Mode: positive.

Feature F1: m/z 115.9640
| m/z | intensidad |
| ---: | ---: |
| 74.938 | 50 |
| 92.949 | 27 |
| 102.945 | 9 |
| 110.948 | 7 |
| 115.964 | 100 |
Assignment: Likely inorganic or metal-containing ion. RT = 706 s

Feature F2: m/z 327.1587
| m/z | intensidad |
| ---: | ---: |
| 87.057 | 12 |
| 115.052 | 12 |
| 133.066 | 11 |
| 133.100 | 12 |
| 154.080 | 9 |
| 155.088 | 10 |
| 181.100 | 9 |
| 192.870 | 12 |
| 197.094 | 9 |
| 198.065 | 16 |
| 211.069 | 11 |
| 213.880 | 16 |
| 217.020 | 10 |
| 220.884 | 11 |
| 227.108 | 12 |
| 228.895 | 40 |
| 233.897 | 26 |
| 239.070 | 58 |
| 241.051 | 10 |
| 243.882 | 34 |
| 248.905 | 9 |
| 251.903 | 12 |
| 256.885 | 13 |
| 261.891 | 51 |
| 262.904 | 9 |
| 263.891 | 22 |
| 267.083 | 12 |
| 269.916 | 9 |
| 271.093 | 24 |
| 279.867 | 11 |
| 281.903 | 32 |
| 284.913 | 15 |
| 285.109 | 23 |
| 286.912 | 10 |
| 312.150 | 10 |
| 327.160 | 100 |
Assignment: Tentative composition C20H23O4+. Some main peaks are unassigned, so the spectrum may be mixed. RT = 706 s

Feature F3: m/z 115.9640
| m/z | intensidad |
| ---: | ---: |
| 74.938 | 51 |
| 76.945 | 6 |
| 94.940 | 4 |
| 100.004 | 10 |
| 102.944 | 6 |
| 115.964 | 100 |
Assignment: Likely inorganic or metal-containing ion. This scan alone may not settle the call. RT = 708 s

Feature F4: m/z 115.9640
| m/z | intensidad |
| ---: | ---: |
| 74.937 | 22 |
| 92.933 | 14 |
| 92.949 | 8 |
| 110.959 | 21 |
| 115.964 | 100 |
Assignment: Likely inorganic or metal-containing ion. This scan alone may not settle the call. RT = 708 s

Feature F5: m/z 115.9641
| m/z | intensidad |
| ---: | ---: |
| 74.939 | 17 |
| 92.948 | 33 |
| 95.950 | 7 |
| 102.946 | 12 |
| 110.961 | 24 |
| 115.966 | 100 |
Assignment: Likely inorganic or metal-containing ion. RT = 713 s

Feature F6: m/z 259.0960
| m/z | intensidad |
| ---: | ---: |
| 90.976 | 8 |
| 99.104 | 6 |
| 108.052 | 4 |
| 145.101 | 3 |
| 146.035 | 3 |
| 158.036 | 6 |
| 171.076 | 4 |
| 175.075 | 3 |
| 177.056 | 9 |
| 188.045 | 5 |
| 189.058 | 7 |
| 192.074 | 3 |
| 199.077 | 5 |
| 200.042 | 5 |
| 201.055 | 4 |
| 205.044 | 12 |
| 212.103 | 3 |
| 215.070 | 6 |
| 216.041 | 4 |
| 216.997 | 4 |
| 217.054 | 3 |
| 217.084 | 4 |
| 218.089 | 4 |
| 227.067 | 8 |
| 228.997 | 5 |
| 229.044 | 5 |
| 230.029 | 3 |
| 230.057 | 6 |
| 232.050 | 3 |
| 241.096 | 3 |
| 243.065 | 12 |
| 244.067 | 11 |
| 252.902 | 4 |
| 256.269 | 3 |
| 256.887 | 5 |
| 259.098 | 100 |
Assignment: Tentative composition C15H15O4+. RT = 717 s

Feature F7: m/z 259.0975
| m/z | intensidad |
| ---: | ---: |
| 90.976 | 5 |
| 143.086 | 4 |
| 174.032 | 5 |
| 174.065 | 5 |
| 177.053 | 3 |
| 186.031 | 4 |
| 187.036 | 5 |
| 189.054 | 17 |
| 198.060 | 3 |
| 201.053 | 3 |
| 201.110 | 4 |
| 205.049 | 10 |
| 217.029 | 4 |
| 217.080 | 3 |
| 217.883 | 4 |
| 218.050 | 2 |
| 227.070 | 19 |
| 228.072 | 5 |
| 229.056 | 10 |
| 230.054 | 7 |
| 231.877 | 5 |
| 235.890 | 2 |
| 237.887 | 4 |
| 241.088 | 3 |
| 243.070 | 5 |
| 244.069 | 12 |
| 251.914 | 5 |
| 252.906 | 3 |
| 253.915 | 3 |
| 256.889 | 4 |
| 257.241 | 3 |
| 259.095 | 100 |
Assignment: Tentative composition C15H15O4+. RT = 718 s

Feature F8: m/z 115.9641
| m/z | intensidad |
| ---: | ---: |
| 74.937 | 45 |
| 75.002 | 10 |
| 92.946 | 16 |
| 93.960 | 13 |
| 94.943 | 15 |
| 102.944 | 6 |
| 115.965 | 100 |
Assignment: Likely inorganic or metal-containing ion. RT = 719 s

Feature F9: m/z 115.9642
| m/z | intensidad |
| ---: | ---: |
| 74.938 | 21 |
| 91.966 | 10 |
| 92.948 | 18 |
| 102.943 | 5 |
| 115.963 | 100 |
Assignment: Likely inorganic or metal-containing ion. This scan alone may not settle the call. RT = 720 s

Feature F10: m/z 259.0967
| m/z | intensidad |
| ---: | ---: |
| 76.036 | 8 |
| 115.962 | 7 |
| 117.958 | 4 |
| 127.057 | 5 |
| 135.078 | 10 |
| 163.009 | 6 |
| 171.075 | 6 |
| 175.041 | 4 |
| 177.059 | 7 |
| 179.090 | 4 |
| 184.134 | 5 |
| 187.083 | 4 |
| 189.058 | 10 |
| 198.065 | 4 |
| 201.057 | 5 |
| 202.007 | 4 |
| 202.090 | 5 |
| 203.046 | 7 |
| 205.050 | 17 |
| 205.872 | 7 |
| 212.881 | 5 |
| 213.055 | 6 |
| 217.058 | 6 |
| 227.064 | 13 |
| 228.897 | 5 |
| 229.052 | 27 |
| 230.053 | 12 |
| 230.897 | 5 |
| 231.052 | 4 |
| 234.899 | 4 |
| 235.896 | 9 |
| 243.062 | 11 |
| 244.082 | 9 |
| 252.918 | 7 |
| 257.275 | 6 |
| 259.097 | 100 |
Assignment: Tentative composition C15H15O4+. RT = 721 s

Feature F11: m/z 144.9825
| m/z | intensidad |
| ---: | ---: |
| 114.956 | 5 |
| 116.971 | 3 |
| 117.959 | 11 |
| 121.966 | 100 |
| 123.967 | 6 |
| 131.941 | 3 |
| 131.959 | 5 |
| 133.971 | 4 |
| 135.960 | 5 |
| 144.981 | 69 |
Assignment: Likely inorganic or metal-containing ion. RT = 722 s

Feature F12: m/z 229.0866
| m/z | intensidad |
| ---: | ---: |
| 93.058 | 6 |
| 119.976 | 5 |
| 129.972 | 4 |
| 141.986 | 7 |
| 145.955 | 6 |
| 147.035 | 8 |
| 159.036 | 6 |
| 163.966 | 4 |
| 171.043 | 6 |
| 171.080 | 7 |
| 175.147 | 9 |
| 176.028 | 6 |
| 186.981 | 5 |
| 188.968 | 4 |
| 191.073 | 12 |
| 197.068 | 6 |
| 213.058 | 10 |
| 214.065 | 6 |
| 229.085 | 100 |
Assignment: The ion is C14H13O3+. This scan alone may not settle the call. RT = 723 s

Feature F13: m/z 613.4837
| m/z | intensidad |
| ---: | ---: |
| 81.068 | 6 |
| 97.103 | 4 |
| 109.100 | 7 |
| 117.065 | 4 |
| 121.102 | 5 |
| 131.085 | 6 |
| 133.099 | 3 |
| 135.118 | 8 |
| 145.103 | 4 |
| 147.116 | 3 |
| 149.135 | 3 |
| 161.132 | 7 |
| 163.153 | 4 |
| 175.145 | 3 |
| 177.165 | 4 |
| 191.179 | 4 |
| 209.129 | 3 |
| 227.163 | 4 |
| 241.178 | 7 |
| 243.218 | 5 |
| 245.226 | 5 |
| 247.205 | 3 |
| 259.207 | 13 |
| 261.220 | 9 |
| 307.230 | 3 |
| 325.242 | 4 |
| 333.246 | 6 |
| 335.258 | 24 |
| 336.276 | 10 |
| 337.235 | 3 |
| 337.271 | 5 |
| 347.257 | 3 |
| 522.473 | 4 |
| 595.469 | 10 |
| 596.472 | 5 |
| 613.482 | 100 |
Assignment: Likely formula C39H64O5 ([M+H]+, ion C39H65O5+). RT = 723 s.
Assigned peaks: 109.100: C8H13+; 121.102: C9H13+; 131.085: C10H11+; 135.118: C10H15+; 147.116: C11H15+; 161.132: C12H17+; 177.165: C13H21+; 191.179: C14H23+; 227.163: C13H23O3+; 241.178: C14H25O3+; 245.226: C18H29+; 247.205: C17H27O+; 259.207: C18H27O+; 261.220: C18H29O+; 335.258: C21H35O3+; 337.235: C20H33O4+; 337.271: C21H37O3+; 347.257: C22H35O3+; 595.469: C39H63O4+ (H2O lost); 613.482: C39H65O5+ (precursor)

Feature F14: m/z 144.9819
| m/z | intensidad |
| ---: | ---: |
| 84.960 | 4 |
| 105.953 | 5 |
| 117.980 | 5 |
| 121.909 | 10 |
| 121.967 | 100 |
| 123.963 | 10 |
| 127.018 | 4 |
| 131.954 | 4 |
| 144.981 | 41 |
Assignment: Likely inorganic or metal-containing ion. RT = 724 s

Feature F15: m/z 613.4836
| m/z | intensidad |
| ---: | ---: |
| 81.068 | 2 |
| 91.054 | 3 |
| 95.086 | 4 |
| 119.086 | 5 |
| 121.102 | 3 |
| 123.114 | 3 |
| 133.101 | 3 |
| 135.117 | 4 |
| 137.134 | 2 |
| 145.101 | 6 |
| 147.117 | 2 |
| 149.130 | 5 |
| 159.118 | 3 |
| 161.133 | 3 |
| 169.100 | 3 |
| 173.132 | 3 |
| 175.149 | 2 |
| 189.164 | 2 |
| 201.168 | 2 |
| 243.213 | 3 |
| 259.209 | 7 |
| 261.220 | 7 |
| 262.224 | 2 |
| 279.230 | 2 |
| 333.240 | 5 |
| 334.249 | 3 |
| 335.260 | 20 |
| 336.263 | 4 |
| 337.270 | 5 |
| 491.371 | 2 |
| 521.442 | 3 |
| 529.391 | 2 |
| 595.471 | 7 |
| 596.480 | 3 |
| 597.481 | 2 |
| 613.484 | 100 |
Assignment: Likely formula C39H64O5 ([M+H]+, ion C39H65O5+). RT = 725 s.
Assigned peaks: 81.068: C6H9+; 91.054: C7H7+; 95.086: C7H11+; 119.086: C9H11+; 121.102: C9H13+; 133.101: C10H13+; 135.117: C10H15+; 145.101: C11H13+; 147.117: C11H15+; 159.118: C12H15+; 161.133: C12H17+; 169.100: C13H13+; 173.132: C13H17+; 175.149: C13H19+; 189.164: C14H21+; 261.220: C18H29O+; 279.230: C18H31O2+; 333.240: C21H33O3+; 335.260: C21H35O3+; 337.270: C21H37O3+; 491.371: C30H51O5+; 529.391: C33H53O5+ (C6H12 lost); 595.471: C39H63O4+ (H2O lost); 613.484: C39H65O5+ (precursor)

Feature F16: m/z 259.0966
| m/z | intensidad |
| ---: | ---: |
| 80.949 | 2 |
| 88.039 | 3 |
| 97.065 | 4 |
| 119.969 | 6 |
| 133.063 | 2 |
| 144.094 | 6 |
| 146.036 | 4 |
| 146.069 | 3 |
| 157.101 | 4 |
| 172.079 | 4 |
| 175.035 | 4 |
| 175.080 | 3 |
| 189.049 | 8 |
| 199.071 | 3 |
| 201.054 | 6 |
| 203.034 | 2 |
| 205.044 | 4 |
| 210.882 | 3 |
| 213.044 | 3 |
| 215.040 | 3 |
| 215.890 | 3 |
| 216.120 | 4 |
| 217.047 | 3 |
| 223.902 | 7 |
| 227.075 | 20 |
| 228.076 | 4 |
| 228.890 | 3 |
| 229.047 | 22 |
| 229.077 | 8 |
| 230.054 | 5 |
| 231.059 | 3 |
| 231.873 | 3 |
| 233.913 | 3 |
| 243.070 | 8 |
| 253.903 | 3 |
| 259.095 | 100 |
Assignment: The ion is C15H15O4+. RT = 725 s

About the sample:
Source: Citrus sinensis
Instrument: maXis 4G
Preparation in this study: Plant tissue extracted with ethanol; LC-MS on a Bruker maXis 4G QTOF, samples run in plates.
Sample: health: Sick; genotype: rootstock: Swingle; strain: Hamlin; material: Budwood; hlb disease rating: 3.5
Title: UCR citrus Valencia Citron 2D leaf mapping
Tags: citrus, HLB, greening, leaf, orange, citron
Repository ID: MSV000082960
